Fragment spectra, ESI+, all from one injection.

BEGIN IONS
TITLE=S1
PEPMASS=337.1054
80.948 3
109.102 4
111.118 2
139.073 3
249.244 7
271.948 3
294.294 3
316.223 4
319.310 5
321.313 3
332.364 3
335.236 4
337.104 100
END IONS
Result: Best ion formula, uncertain: C18H18NaO5+. This scan alone may not settle the call. Retention 511 s.

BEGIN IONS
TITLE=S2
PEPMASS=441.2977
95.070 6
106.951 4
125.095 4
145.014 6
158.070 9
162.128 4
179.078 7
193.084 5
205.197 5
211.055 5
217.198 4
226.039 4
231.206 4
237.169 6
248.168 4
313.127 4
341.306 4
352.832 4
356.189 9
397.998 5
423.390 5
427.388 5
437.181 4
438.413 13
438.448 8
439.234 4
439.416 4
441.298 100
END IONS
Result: The ion is C26H42NaO4+. Another ion of the same compound would help confirm this. Retention 513 s.

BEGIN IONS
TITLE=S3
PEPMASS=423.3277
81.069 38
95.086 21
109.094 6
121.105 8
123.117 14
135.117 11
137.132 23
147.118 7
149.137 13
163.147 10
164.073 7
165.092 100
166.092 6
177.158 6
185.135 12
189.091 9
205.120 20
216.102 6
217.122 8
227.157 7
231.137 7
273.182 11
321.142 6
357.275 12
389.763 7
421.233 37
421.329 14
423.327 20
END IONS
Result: Best ion formula, uncertain: C29H43O2+. Likely class: Prenol lipids. Confidence 0.86. Retention 514 s.
Annotated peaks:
- 81.069 C6H9+
- 95.086 C7H11+
- 123.117 C9H15+
- 135.117 C10H15+
- 137.132 C10H17+
- 147.118 C11H15+
- 163.147 C12H19+
- 165.092 C10H13O2+
- 189.091 C12H13O2+
- 217.122 C14H17O2+
- 231.137 C15H19O2+
- 423.327 C29H43O2+ (precursor)
Candidates, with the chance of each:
- Vatiquinone, CC(C)=CCCC(C)=CCCC(C)=CCCC(C)(O)CCC1=C(C)C(=O)C(C)=C(C)C1=O as [M+H-H2O]+: 0.30
- CC(C)=CCCC(C)=CC=CC(C)=CCCC1(C)CCc2c(C)c(O)c(C)c(C)c2O1 as [M+H]+: 0.10
- C=CC1CC(=O)C(CC=C(C)CCC=C(C)CCC=C(C)CCC=C(C)C)=C(C)C1=O as [M+H]+: 0.04
- something else: 0.56

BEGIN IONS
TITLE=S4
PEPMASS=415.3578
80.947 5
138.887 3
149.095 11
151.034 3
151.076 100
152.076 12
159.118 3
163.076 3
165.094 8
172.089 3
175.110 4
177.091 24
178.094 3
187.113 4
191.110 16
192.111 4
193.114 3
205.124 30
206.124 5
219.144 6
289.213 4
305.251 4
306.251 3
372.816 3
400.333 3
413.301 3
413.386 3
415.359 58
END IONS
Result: Best ion formula, uncertain: C28H47O2+. This scan alone may not settle the call. Confidence 0.82. Retention 521 s.
Annotated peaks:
- 151.076 C9H11O2+
- 177.091 C11H13O2+
- 205.124 C13H17O2+
- 415.359 C28H47O2+ (precursor)
Candidates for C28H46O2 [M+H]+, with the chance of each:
- CC(C)=CCCC(C)CCCC(C)CCCC1(C)CCc2cc(O)c(C)c(C)c2O1: 0.10
- CC(C)=CCCC(C)CCCC(C)CCCC1(C)CCc2c(C)c(O)cc(C)c2O1: 0.09
- CC(=CCCC(C)CCCC1(C)CCc2c(C)c(O)cc(C)c2O1)CCCC(C)C: 0.09
- CC(=CCCC(C)CCCC1(C)CCc2cc(O)c(C)c(C)c2O1)CCCC(C)C: 0.07
- CC(=CCCC1(C)CCc2cc(O)c(C)c(C)c2O1)CCCC(C)CCCC(C)C: 0.07
- something else: 0.58

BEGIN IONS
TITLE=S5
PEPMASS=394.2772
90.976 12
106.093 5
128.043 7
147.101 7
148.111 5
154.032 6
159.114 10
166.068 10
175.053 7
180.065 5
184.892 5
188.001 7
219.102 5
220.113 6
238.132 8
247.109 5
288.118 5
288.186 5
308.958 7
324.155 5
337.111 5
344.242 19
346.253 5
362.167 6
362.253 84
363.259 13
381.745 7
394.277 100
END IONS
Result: Best ion formula, uncertain: C21H41NNaO2S+. Another ion of the same compound would help confirm this. Retention 521 s.

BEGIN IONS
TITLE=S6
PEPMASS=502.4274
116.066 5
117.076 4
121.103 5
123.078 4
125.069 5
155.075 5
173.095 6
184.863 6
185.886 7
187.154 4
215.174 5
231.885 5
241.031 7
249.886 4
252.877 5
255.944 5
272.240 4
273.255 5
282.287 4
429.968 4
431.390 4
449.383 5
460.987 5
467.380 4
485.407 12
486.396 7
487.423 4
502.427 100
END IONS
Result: Best ion formula, uncertain: C32H56NO3+. This scan alone may not settle the call. Retention 521 s.

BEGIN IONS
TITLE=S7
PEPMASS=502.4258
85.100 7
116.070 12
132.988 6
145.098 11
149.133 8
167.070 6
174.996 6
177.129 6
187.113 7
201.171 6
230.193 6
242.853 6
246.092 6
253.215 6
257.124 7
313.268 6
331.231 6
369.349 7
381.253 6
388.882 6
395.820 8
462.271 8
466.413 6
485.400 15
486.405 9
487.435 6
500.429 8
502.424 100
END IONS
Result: Best ion formula, uncertain: C32H56NO3+. This scan alone may not settle the call. Retention 522 s.

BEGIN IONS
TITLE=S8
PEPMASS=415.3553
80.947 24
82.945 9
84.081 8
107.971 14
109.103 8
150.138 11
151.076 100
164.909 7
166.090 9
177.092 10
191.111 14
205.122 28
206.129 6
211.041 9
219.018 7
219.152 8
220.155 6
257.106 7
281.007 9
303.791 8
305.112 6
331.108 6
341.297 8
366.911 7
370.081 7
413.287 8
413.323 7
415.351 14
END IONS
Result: Best ion formula, uncertain: C28H47O2+. This scan alone may not settle the call. Confidence 0.82. Retention 522 s.
Annotated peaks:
- 151.076 C9H11O2+
- 177.092 C11H13O2+
- 205.122 C13H17O2+
Candidates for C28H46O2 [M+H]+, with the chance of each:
- CC(C)=CCCC(C)CCCC(C)CCCC1(C)CCc2cc(O)c(C)c(C)c2O1: 0.10
- CC(C)=CCCC(C)CCCC(C)CCCC1(C)CCc2c(C)c(O)cc(C)c2O1: 0.09
- CC(=CCCC(C)CCCC1(C)CCc2c(C)c(O)cc(C)c2O1)CCCC(C)C: 0.09
- CC(=CCCC(C)CCCC1(C)CCc2cc(O)c(C)c(C)c2O1)CCCC(C)C: 0.07
- CC(=CCCC1(C)CCc2cc(O)c(C)c(C)c2O1)CCCC(C)CCCC(C)C: 0.07
- something else: 0.58

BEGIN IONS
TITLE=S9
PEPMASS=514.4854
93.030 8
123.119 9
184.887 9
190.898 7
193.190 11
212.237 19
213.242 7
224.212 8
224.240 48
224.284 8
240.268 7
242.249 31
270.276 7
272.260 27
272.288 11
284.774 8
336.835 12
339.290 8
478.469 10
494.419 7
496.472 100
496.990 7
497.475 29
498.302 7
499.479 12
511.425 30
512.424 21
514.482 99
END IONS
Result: Likely the lipid Cer 31:0;O3 (C31H63NO4, [M+H]+). Confidence 0.75. Retention 523 s.
Annotated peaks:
- 123.119 C9H15+
- 212.237 C14H30N+
- 224.240 C15H30N+
- 240.268 C16H34N+
- 242.249 C15H32NO+
- 272.260 C16H34NO2+
- 496.472 C31H62NO3+ (H2O lost)
- 514.482 C31H64NO4+ (precursor)

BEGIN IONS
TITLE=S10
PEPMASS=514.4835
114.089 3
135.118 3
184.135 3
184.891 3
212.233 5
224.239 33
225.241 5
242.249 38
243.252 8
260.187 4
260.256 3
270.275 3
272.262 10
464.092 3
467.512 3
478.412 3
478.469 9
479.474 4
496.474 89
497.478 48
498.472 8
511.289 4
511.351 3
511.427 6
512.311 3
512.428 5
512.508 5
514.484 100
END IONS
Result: A weak lead: Cer 31:0;O3, C31H63NO4, [M+H]+. Confidence 0.64. Retention 524 s.
Annotated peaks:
- 224.239 C15H30N+
- 242.249 C15H32NO+
- 260.187 C13H26NO4+
- 496.474 C31H62NO3+ (H2O lost)
- 514.484 C31H64NO4+ (precursor)

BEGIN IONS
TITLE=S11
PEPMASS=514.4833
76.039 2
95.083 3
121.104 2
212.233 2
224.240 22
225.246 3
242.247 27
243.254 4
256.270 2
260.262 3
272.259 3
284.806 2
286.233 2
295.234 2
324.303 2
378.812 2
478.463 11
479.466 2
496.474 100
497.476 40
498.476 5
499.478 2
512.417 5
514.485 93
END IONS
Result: A weak lead: Cer 31:0;O3, C31H63NO4, [M+H]+. Confidence 0.64. Retention 525 s.
Annotated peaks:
- 224.240 C15H30N+
- 242.247 C15H32NO+
- 478.463 C31H60NO2+ (2 H2O lost)
- 496.474 C31H62NO3+ (H2O lost)
- 514.485 C31H64NO4+ (precursor)

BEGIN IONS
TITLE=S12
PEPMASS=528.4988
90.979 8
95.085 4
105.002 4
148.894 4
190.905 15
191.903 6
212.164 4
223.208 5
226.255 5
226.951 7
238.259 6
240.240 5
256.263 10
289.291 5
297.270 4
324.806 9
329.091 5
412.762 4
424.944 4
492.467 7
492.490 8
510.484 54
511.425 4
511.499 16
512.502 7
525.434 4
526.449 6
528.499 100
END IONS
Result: Best ion formula, uncertain: C32H66NO4+. Retention 526 s.

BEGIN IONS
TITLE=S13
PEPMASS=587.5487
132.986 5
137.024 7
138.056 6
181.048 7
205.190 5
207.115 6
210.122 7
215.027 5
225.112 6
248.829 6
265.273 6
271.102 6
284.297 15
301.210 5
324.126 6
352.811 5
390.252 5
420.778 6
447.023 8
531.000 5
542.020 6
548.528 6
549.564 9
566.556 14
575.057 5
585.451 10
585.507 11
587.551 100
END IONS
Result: Best ion formula, uncertain: C36H72N2NaO2+. Another ion of the same compound would help confirm this. Retention 526 s.

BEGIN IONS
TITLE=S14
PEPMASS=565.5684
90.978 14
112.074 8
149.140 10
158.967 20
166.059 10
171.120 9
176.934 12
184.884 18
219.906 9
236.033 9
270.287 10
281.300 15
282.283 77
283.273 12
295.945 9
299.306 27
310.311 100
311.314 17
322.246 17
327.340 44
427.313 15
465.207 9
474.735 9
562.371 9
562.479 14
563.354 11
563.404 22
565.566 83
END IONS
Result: Best ion formula, uncertain: C36H73N2O2+. Retention 527 s.

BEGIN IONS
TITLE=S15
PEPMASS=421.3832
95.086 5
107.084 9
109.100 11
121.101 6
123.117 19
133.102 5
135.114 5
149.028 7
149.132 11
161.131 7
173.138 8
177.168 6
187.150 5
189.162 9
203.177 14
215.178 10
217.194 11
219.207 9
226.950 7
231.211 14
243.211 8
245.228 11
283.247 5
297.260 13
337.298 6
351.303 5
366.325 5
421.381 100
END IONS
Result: Best ion formula, uncertain: C31H49+. Retention 528 s.

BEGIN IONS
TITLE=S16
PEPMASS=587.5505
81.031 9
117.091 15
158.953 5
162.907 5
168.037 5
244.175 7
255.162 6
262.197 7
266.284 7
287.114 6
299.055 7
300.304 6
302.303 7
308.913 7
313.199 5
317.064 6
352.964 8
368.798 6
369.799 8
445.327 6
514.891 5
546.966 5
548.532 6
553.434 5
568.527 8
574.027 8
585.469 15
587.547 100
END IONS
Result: Best ion formula, uncertain: C36H72N2NaO2+. Another ion of the same compound would help confirm this. Retention 528 s.

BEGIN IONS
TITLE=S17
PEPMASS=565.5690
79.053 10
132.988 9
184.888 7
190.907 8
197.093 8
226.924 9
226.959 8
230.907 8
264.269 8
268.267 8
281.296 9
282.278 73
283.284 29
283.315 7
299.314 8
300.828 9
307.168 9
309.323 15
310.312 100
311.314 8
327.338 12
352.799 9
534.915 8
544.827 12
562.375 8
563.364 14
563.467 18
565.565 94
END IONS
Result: [M+H]+ of C36H72N2O2; a weak lead is N-[2-(hexadecanoylamino)ethyl]octadecanamide, CCCCCCCCCCCCCCCCCC(=O)NCCNC(=O)CCCCCCCCCCCCCCC or something close to it. This scan alone may not settle the call. Confidence 0.69. Retention 529 s.
Annotated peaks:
- 264.269 C18H34N+
- 281.296 C18H37N2+
- 282.278 C18H36NO+
- 310.312 C20H40NO+
- 327.338 C20H43N2O+
- 565.565 C36H73N2O2+ (precursor)
Candidates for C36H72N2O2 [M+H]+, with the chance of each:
- N-[2-(hexadecanoylamino)ethyl]octadecanamide, CCCCCCCCCCCCCCCCCC(=O)NCCNC(=O)CCCCCCCCCCCCCCC: 0.69
- something else: 0.31

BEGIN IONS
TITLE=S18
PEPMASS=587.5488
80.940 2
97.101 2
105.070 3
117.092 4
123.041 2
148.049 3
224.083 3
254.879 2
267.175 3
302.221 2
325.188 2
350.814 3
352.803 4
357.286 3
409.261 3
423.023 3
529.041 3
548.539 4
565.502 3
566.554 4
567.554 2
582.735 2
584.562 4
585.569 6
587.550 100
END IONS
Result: Best ion formula, uncertain: C36H72N2NaO2+. Another ion of the same compound would help confirm this. Retention 530 s.

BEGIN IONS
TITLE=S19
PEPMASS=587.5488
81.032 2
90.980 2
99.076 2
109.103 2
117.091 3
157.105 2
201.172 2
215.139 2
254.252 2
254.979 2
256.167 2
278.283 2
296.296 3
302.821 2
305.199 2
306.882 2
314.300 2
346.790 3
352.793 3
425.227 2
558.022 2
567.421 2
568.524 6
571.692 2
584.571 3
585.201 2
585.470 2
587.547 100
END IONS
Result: Best ion formula, uncertain: C36H72N2NaO2+. Another ion of the same compound would help confirm this. Retention 530 s.

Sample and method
Sample origin: Homo sapiens
Instrument: impact
Preparation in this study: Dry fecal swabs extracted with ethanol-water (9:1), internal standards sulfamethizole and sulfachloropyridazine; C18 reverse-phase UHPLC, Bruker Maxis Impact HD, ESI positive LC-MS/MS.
Material: feces
Clinical group: healthy
Time: day 0
Extract: ethanol-water (9:1)
Method: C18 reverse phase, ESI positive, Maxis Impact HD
Project: Malawi Legume Study
MassIVE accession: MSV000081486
